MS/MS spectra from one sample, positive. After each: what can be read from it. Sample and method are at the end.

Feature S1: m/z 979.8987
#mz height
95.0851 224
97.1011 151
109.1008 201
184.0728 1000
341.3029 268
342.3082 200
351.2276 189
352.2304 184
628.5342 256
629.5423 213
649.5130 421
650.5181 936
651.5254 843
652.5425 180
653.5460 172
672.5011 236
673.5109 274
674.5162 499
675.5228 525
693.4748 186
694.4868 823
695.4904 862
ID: Small ions: 109.1008 C8H13+, 97.1011 C7H13+, 95.0851 C7H11+. Retention 70.3 min.

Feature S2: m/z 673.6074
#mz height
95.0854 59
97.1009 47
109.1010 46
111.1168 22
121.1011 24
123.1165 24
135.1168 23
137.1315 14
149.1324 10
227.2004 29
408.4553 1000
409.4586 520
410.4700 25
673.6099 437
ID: Tentative composition C42H82NaO4+. Another ion of the same compound would help confirm this. Retention 70.6 min.

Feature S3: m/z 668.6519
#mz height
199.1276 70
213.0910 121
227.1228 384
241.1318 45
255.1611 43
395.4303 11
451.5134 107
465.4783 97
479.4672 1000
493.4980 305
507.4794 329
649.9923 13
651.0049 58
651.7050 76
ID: Tentative composition C42H86NO4+. Retention 70.6 min.
Peak formulas, by exact mass: 493.4980 C33H65O2+

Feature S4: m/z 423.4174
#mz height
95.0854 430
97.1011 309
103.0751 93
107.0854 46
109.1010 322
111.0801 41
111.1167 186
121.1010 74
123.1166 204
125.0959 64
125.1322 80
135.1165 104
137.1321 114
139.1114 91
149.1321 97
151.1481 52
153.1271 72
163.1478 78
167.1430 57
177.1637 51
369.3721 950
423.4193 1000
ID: Ranked ion formulas (unconfirmed): C28H55O2+, score 0.90. Assuming C28H55O2+: peaks explained: 369.3721 C24H49O2+, 177.1637 C13H21+, 167.1430 C11H19O+, 163.1478 C12H19+, 153.1271 C10H17O+, 151.1481 C11H19+, 149.1321 C11H17+, 139.1114 C9H15O+, 137.1321 C10H17+, 135.1165 C10H15+, 125.1322 C9H17+, 125.0959 C8H13O+, 123.1166 C9H15+, 121.1010 C9H13+, 111.1167 C8H15+, 111.0801 C7H11O+, 109.1010 C8H13+, 107.0854 C8H11+, 103.0751 C5H11O2+, 97.1011 C7H13+, 95.0854 C7H11+. Retention 70.9 min.

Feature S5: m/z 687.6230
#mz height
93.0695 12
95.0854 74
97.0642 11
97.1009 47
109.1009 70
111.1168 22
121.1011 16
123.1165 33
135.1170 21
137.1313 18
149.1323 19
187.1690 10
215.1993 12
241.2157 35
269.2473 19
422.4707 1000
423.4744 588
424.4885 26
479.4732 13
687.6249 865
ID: Tentative composition C43H84NaO4+. Another ion of the same compound would help confirm this. Retention 71.0 min.

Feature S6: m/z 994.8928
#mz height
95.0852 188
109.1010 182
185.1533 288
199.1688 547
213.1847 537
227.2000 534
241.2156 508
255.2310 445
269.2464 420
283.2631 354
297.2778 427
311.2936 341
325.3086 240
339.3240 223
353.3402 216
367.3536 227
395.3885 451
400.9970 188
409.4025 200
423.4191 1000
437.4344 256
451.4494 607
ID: Small ions: 109.1010 C8H13+, 95.0852 C7H11+. Retention 71.0 min.

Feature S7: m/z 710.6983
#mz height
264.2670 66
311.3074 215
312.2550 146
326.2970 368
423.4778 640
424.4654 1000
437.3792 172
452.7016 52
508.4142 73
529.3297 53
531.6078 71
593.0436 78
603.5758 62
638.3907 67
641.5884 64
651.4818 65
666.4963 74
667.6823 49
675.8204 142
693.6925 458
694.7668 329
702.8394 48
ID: Tentative composition C45H92NO4+. This scan alone may not settle the call. Retention 71.1 min.

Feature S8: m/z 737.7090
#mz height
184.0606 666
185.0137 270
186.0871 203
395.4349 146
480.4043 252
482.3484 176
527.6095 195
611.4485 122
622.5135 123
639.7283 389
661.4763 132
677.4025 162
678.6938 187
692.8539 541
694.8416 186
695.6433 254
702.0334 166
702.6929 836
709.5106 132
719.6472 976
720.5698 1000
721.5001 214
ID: Tentative composition C46H93N2O4+. Another ion of the same compound would help confirm this. Retention 71.2 min.

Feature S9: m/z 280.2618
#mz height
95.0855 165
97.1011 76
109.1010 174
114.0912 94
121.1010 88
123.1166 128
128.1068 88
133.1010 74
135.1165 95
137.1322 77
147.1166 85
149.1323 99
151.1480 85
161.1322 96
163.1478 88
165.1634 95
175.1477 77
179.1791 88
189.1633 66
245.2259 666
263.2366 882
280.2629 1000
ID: Probably FA 18:2 amide, C18H33NO, as [M+H]+. Retention 71.8 min.
Peak formulas, by exact mass: 280.2629 C18H34NO+ precursor; 263.2366 C18H31O+; 245.2259 C18H29+; 179.1791 C13H23+; 165.1634 C12H21+; 163.1478 C12H19+; 151.1480 C11H19+; 149.1323 C11H17+; 147.1166 C11H15+; 137.1322 C10H17+; 135.1165 C10H15+; 133.1010 C10H13+; 128.1068 C7H14NO+; 123.1166 C9H15+; 121.1010 C9H13+; 114.0912 C6H12NO+; 109.1010 C8H13+; 97.1011 C7H13+; 95.0855 C7H11+

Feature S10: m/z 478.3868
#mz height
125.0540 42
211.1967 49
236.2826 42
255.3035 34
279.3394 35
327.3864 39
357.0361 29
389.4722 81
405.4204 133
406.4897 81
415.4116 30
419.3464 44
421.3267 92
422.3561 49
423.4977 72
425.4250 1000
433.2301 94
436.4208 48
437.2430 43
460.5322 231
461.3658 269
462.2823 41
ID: Tentative composition C29H52NO4+. Some main peaks are unassigned, so the spectrum may be mixed. Retention 71.9 min.

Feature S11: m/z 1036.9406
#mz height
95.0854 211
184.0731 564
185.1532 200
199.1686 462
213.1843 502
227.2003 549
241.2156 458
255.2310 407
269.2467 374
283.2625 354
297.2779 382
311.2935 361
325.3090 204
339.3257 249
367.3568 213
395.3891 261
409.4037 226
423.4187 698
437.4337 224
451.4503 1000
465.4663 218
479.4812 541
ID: Small ions: 95.0854 C7H11+. Retention 72.0 min.

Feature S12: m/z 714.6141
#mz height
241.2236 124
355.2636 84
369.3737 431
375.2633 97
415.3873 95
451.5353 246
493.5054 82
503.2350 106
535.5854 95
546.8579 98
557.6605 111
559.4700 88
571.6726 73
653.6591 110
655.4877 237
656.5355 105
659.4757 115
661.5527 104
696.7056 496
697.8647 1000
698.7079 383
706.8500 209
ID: Tentative composition C49H80NO2+. This scan alone may not settle the call. Retention 72.1 min.

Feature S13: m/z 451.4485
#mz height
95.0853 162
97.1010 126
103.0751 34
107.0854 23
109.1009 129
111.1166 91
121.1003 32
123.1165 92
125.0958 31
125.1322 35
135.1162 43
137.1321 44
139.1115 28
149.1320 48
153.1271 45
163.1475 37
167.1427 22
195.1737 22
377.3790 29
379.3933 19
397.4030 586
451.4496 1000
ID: Ranked ion formulas (unconfirmed): C30H59O2+, score 0.89. Assuming C30H59O2+: assigned ions: 397.4030 C26H53O2+, 163.1475 C12H19+, 153.1271 C10H17O+, 149.1320 C11H17+, 139.1115 C9H15O+, 137.1321 C10H17+, 135.1162 C10H15+, 125.1322 C9H17+, 125.0958 C8H13O+, 123.1165 C9H15+, 121.1003 C9H13+, 111.1166 C8H15+, 109.1009 C8H13+, 103.0751 C5H11O2+, 97.1010 C7H13+, 95.0853 C7H11+. Retention 72.1 min.

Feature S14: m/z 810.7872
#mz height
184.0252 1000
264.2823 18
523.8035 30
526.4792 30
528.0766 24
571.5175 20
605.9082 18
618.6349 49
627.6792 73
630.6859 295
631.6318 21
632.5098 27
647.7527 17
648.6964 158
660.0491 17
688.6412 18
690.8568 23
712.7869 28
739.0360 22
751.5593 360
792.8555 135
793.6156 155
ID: Tentative composition C51H104NO5+. This scan alone may not settle the call. Retention 72.8 min.

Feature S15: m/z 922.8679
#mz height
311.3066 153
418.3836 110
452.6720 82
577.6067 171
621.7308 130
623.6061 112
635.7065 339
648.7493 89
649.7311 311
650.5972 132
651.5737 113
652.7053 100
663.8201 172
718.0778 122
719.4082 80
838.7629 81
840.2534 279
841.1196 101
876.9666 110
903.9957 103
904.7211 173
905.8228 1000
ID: Tentative composition C58H114NO6+. What was isolated is the M+2 isotope of that ion. Retention 73.0 min.

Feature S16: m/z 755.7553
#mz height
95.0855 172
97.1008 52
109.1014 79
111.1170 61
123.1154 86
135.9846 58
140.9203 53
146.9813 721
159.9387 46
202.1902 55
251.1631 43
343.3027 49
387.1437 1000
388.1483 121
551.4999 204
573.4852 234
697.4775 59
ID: Small ions: 111.1170 C8H15+, 109.1014 C8H13+, 97.1008 C7H13+, 95.0855 C7H11+. Retention 73.0 min.

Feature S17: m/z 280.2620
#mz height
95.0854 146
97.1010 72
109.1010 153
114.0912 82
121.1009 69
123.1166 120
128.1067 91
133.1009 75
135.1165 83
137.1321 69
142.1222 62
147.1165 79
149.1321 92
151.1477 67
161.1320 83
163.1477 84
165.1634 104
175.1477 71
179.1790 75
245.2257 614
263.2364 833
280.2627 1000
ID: A weak lead: FA 18:2 amide, C18H33NO, [M+H]+. Retention 74.0 min.
Peak formulas, by exact mass: 280.2627 C18H34NO+ precursor; 263.2364 C18H31O+; 245.2257 C18H29+; 179.1790 C13H23+; 165.1634 C12H21+; 163.1477 C12H19+; 151.1477 C11H19+; 149.1321 C11H17+; 147.1165 C11H15+; 142.1222 C8H16NO+; 137.1321 C10H17+; 135.1165 C10H15+; 133.1009 C10H13+; 128.1067 C7H14NO+; 123.1166 C9H15+; 121.1009 C9H13+; 114.0912 C6H12NO+; 109.1010 C8H13+; 97.1010 C7H13+; 95.0854 C7H11+

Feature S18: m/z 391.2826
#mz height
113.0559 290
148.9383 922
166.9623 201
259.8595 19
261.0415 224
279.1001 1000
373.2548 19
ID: Tentative composition C24H39O4+. This scan alone may not settle the call. Some main peaks are unassigned, so the spectrum may be mixed. Retention 74.2 min.

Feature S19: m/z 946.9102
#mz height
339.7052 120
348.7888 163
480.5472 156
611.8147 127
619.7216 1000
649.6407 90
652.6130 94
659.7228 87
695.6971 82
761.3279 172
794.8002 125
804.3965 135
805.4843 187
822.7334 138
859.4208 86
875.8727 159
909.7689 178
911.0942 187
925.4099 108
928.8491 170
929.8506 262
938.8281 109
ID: Tentative composition C61H120NO5+. This scan alone may not settle the call. Retention 74.4 min.

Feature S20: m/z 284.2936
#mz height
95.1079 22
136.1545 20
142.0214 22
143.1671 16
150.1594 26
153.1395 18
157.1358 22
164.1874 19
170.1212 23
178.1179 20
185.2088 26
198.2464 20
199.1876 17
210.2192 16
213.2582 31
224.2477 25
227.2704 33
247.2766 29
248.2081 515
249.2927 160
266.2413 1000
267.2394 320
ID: Tentative composition C18H38NO+. Some main peaks are unassigned, so the spectrum may be mixed. Retention 74.7 min.

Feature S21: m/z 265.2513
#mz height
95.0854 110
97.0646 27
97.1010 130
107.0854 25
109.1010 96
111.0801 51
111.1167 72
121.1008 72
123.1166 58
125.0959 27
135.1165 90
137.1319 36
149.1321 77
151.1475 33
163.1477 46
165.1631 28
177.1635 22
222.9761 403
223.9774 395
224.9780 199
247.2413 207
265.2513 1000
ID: Ion formula C18H33O+; adduct and structure open. Class: Fatty Acyls. Retention 74.8 min.
Peak formulas, by exact mass: 265.2513 C18H33O+ precursor; 247.2413 C18H31+; 177.1635 C13H21+; 165.1631 C12H21+; 163.1477 C12H19+; 151.1475 C11H19+; 149.1321 C11H17+; 137.1319 C10H17+; 135.1165 C10H15+; 125.0959 C8H13O+; 123.1166 C9H15+; 121.1008 C9H13+; 111.1167 C8H15+; 111.0801 C7H11O+; 109.1010 C8H13+; 107.0854 C8H11+; 97.1010 C7H13+; 97.0646 C6H9O+; 95.0854 C7H11+

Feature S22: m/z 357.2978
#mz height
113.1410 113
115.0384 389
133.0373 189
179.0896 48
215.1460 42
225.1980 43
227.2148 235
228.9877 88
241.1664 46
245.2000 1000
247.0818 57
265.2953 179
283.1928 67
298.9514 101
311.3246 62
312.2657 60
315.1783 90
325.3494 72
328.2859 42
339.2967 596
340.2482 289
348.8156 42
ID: Ion formula C21H41O4+; adduct and structure open. This scan alone may not settle the call. Some main peaks are unassigned, so the spectrum may be mixed. Retention 74.9 min.

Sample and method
Sample origin: Mus musculus
Acquired on: LTQ Orbitrap Velos
Study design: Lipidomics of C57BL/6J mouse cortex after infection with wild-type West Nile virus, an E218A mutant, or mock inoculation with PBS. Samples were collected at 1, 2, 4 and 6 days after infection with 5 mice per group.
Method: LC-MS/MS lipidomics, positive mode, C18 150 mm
Time: 1 days
Strain: C57BL/6J
Treatment: wild-type West Nile virus
Extract: MPLEx chloroform/methanol, lipid phase
Material: brain cortex
Dataset: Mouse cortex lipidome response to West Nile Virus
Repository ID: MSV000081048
